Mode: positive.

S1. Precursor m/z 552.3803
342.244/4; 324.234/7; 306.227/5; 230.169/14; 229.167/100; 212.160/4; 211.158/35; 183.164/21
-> Ion C28H50N5O6+, likely [M+H]+ of C28H49N5O6; structure open. A better scan would help confirm this. Confidence 0.83. tR 3.8 min.
Possible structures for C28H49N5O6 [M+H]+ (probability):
- CCC(C)C(N)C(=O)N1CCCC1C(=O)NC(C(=O)N1CCCC1C(=O)NC(C(=O)O)C(C)CC)C(C)CC (in silico): 0.13
- CC(C)CC(N)C(=O)N1CCCC1C(=O)NC(CC(C)C)C(=O)N1CCCC1C(=O)NC(CC(C)C)C(=O)O: 0.04
- none of these: 0.83
Assigned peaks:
- m/z 211.158 C10H19N4O+
- m/z 229.167 C10H21N4O2+

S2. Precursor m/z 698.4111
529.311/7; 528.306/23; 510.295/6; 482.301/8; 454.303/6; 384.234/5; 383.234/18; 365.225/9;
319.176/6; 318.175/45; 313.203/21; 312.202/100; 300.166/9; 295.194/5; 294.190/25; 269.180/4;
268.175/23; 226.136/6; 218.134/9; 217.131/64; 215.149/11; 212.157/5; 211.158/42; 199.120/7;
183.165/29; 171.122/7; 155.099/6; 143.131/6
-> Ion C32H56N7O10+, likely [M+H]+ of C32H55N7O10; structure open. A better scan would help confirm this. Confidence 0.84. tR 2.5 min.
Assigned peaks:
- m/z 143.131 C6H15N4+
- m/z 199.120 C8H15N4O2+
- m/z 217.131 C8H17N4O3+
- m/z 226.136 C14H16N3+

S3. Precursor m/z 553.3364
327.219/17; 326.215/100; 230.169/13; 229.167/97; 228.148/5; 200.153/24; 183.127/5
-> Ion C26H45N6O7+, likely [M+H]+ of C26H44N6O7; structure open. A better scan would help confirm this. Confidence 0.72. tR 3.1 min.
Possible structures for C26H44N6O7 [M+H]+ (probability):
- CCC(C)C(NC(=O)C(N)CC(N)=O)C(=O)N1CCCC1C(=O)N1CCCC1C(=O)NC(CC(C)C)C(=O)O: 0.06
- CC(C)CC(NC(=O)C1CCCN1C(=O)C1CCCN1C(=O)C(NC(=O)C(N)CCC(N)=O)C(C)C)C(=O)O (in silico): 0.05
- CCC(C)C(NC(=O)C1CCCN1C(=O)C1CCCN1C(=O)C(NC(=O)C(N)CC(N)=O)C(C)CC)C(=O)O (in silico): 0.03
- none of these: 0.86
Assigned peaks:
- m/z 228.148 C9H18N5O2+
- m/z 229.167 C10H21N4O2+
- m/z 326.215 C21H28NO2+

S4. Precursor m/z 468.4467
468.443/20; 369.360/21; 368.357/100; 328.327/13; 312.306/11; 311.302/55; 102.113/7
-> Best ion formula, uncertain: C29H58NO3+. A better scan would help confirm this. Confidence 0.68. tR 8.8 min.
Possible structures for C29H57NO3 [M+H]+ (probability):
- CCCCCCCCCCCCCCCCCC(=O)OCCN1C(C)(C)CC(O)CC1(C)C: 0.47
- none of these: 0.53
Assigned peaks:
- m/z 328.327 C20H42NO2+
- m/z 368.357 C23H46NO2+
- m/z 468.443 C29H58NO3+ precursor

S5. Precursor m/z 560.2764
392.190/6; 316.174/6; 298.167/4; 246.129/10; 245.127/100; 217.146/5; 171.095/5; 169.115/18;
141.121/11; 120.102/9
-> [M+H]+ of C27H37N5O8; a weak lead is CC(N)C(=O)N1CCCC1C(=O)NC(Cc1ccccc1)C(=O)N1CCCC1C(=O)NC(CCC(=O)O)C(=O)O or something close to it. A better scan would help confirm this. Confidence 0.66. tR 2.7 min.
Possible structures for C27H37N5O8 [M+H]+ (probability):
- CC(N)C(=O)N1CCCC1C(=O)NC(Cc1ccccc1)C(=O)N1CCCC1C(=O)NC(CCC(=O)O)C(=O)O: 0.66
- none of these: 0.34
Assigned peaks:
- m/z 120.102 C5H14NO2+
- m/z 245.127 C9H17N4O4+
- m/z 392.190 C24H26NO4+

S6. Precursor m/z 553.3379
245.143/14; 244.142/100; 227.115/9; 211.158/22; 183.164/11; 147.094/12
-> Ion C26H45N6O7+, likely [M+H]+ of C26H44N6O7; structure open. A better scan would help confirm this. Confidence 0.82. tR 2.5 min.
Possible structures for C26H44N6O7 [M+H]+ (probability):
- CC(C)CC(N)C(=O)N1CCCC1C(=O)NC(C(=O)N1CCCC1C(=O)NC(CCC(N)=O)C(=O)O)C(C)C: 0.41
- CCC(C)C(N)C(=O)N1CCCC1C(=O)NC(C(=O)N1CCCC1C(=O)NC(CCC(N)=O)C(=O)O)C(C)C (in silico): 0.03
- none of these: 0.56
Assigned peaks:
- m/z 147.094 C9H11N2+
- m/z 211.158 C10H19N4O+
- m/z 244.142 C9H18N5O3+

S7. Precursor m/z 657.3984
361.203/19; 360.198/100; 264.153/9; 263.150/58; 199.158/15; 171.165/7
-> [M+H]+ of C34H52N6O7; a weak lead is CC(C)C(N)C(=O)NC(C(=O)NC(C(=O)N1CCCC1C(=O)N1CCCC1C(=O)NC(Cc1ccccc1)C(=O)O)C(C)C)C(C)C or something close to it. Class: Polypeptides. A better scan would help confirm this. Confidence 0.64. tR 3.6 min.
Possible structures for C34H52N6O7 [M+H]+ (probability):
- CC(C)C(N)C(=O)NC(C(=O)NC(C(=O)N1CCCC1C(=O)N1CCCC1C(=O)NC(Cc1ccccc1)C(=O)O)C(C)C)C(C)C: 0.64
- none of these: 0.36
Assigned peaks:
- m/z 360.198 C24H26NO2+

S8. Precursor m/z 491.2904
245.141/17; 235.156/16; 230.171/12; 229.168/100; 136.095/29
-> Best ion formula, uncertain: C25H39N4O6+. A better scan would help confirm this. Confidence 0.76. tR 2.9 min.
Assigned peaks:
- m/z 229.168 C10H21N4O2+

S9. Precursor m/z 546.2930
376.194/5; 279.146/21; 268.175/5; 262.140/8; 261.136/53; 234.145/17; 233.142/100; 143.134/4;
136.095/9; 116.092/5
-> [M+H]+ of C27H39N5O7; a weak lead is CC(N)C(=O)NC(C(=O)N1CCCC1C(=O)NC(Cc1ccc(O)cc1)C(=O)N1CCCC1C(=O)O)C(C)C or something close to it. Class: Polypeptides. A better scan would help confirm this. Confidence 0.51. tR 2.7 min.
Possible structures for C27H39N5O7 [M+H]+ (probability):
- CC(N)C(=O)NC(C(=O)N1CCCC1C(=O)NC(Cc1ccc(O)cc1)C(=O)N1CCCC1C(=O)O)C(C)C: 0.29
- none of these: 0.71
Assigned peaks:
- m/z 233.142 C12H17N4O+
- m/z 268.175 C11H26NO6+
- m/z 376.194 C24H26NO3+

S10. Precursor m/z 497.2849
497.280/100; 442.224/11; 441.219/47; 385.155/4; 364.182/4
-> Ion C28H43NaO4P+, likely [M+Na]+ of C28H43O4P; structure open. Class: Organic phosphoric acids and derivatives. This ion alone may not settle the call. Confidence 0.87. tR 8.9 min.
Assigned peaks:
- m/z 385.155 C20H27NaO4P+
- m/z 441.219 C24H35NaO4P+ loss of C4H8
- m/z 497.280 C28H43NaO4P+ precursor

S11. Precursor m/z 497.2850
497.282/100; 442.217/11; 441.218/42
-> Tentatively bis(2,4-ditert-butylphenyl) hydrogen phosphate, CC(C)(C)c1ccc(OP(=O)(O)Oc2ccc(C(C)(C)C)cc2C(C)(C)C)c(C(C)(C)C)c1 (C28H43O4P, [M+Na]+). Class: Organic phosphoric acids and derivatives. This ion alone may not settle the call. Confidence 0.52. tR 8.9 min.
Assigned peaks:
- m/z 441.218 C24H35NaO4P+ loss of C4H8
- m/z 497.282 C28H43NaO4P+ precursor

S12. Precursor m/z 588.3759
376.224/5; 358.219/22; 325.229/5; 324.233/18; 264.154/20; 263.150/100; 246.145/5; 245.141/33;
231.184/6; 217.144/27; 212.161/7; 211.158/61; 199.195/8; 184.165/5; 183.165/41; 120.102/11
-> [M+H]+ of C31H49N5O6; a weak lead is CCC(C)C(NC(=O)C(NC(=O)C1CCCN1C(=O)C(N)Cc1ccccc1)C(C)CC)C(=O)NC(C(=O)O)C(C)C or something close to it. Class: Polypeptides. A better scan would help confirm this. Confidence 0.51. tR 4.1 min.
Possible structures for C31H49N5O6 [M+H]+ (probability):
- CCC(C)C(NC(=O)C(NC(=O)C1CCCN1C(=O)C(N)Cc1ccccc1)C(C)CC)C(=O)NC(C(=O)O)C(C)C: 0.10
- none of these: 0.90
Assigned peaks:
- m/z 120.102 C5H14NO2+
- m/z 211.158 C10H19N4O+
- m/z 231.184 C10H23N4O2+

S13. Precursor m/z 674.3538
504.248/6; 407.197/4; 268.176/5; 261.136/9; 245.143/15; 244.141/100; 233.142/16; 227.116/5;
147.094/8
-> Ion C32H48N7O9+, likely [M+H]+ of C32H47N7O9; structure open. A better scan would help confirm this. Confidence 0.84. tR 2.4 min.
Possible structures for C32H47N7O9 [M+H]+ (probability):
- CC(N)C(=O)NC(C(=O)N1CCCC1C(=O)NC(Cc1ccc(O)cc1)C(=O)N1CCCC1C(=O)NC(CCC(N)=O)C(=O)O)C(C)C: 0.42
- none of these: 0.58
Assigned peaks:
- m/z 147.094 C9H11N2+
- m/z 244.141 C9H18N5O3+

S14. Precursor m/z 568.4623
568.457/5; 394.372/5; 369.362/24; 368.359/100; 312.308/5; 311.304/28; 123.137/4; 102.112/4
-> Best ion formula, uncertain: C33H62NO6+. A better scan would help confirm this. Confidence 0.73. tR 8.9 min.
Possible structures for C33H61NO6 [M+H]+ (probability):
- CCCCCCCCCCCCCCCCCC(=O)OCCN1C(C)(C)CC(OC(=O)CCC(=O)O)CC1(C)C (in silico): 0.13
- none of these: 0.87
Assigned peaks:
- m/z 368.359 C23H46NO2+
- m/z 394.372 C25H48NO2+
- m/z 568.457 C33H62NO6+ precursor

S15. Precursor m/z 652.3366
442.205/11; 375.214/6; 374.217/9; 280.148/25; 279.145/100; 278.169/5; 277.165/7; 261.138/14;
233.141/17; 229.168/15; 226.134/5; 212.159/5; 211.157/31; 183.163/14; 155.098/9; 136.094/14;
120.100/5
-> Ion C34H46N5O8+, likely [M+H]+ of C34H45N5O8; structure open. A better scan would help confirm this. Confidence 0.73. tR 3.2 min.
Possible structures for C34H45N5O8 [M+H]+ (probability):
- CC(C)CC(N)C(=O)N1CCCC1C(=O)NC(Cc1ccc(O)cc1)C(=O)N1CCCC1C(=O)NC(Cc1ccc(O)cc1)C(=O)O: 0.17
- CCC(C)C(N)C(=O)N1CCCC1C(=O)NC(Cc1ccc(O)cc1)C(=O)N1CCCC1C(=O)NC(Cc1ccc(O)cc1)C(=O)O (in silico): 0.03
- none of these: 0.80
Assigned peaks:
- m/z 211.157 C10H19N4O+
- m/z 229.168 C10H21N4O2+

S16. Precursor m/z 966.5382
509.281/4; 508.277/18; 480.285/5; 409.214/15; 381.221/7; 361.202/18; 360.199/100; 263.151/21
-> Best ion formula, uncertain: C48H72N9O12+. A better scan would help confirm this. Confidence 0.68. tR 4.1 min.

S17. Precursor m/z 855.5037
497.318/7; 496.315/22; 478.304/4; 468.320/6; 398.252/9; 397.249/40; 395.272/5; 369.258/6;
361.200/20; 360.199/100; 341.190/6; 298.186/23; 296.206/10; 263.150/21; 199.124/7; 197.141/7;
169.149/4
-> Ion C43H67N8O10+, likely [M+H]+ of C43H66N8O10; structure open. Confidence 0.72. tR 3.9 min.
Possible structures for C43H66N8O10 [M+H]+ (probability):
- CC(C)C(NC(=O)C(NC(=O)C1CCCN1C(=O)C(N)C(C)O)C(C)C)C(=O)NC(C(=O)N1CCCC1C(=O)N1CCCC1C(=O)NC(Cc1ccccc1)C(=O)O)C(C)C: 0.16
- none of these: 0.84
Assigned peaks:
- m/z 197.141 C9H17N4O+
- m/z 199.124 C13H15N2+

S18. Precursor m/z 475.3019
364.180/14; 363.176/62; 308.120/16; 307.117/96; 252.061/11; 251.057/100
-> Composition C28H44O4P+; not identified further. A better scan would help confirm this. Some main peaks are unassigned, so the spectrum may be mixed. tR 8.8 min.

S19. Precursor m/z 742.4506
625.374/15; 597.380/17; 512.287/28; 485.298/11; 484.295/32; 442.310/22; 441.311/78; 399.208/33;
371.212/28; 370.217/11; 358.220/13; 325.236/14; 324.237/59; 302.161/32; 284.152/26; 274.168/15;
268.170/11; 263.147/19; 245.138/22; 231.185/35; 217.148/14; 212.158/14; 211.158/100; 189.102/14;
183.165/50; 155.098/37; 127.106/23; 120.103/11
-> [M+H]+ of C38H59N7O8; a weak lead is CCC(C)C(NC(=O)C(NC(=O)C1CCCN1C(=O)C(Cc1ccccc1)NC(=O)C1CCCN1C(=O)CN)C(C)CC)C(=O)NC(C(=O)O)C(C)C or something close to it. Class: Polypeptides. A better scan would help confirm this. Confidence 0.50. tR 4.2 min.
Possible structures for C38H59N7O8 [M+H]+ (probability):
- CCC(C)C(NC(=O)C(NC(=O)C1CCCN1C(=O)C(Cc1ccccc1)NC(=O)C1CCCN1C(=O)CN)C(C)CC)C(=O)NC(C(=O)O)C(C)C: 0.30
- CCC(C)C(NC(=O)C1CCCN1C(=O)C(Cc1ccccc1)NC(=O)C1CCCN1C(=O)CN)C(=O)NC(CC(C)C)C(=O)NC(C(=O)O)C(C)C: 0.09
- none of these: 0.61
Assigned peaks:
- m/z 120.103 C5H14NO2+
- m/z 211.158 C10H19N4O+

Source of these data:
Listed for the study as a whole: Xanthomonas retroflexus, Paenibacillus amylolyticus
Mass spectrometer: microTOF LC
Preparation in this study: Agar plugs extracted with methanol, butanol and ethyl acetate, pooled, dried and redissolved in 20% methanol. Kinetex C18 column, water/acetonitrile with formic acid gradient, micrOTOF-Q II, positive ESI, data-dependent MS/MS.
Extract: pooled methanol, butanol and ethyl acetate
Time: 24 h
Medium: 50% tryptic soy agar
Project: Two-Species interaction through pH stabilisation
Keywords: Metabolomics, Bacteria
